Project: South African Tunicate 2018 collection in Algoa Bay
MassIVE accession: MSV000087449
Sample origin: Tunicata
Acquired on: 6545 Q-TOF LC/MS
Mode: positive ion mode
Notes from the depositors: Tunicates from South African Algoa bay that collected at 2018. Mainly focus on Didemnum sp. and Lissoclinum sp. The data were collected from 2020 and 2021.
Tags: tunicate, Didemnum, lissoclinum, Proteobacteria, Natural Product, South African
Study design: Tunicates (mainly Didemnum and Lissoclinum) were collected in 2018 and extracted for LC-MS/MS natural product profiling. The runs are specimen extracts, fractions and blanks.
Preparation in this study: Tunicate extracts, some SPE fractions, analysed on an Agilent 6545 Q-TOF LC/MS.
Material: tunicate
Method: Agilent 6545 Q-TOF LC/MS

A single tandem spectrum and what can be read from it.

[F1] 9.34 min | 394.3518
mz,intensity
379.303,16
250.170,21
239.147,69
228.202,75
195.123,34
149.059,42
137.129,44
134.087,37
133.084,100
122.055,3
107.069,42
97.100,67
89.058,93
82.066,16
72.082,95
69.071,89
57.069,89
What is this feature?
Low-mass fragments fit 97.100 C7H13+, 69.071 C5H9+. No confident formula. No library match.
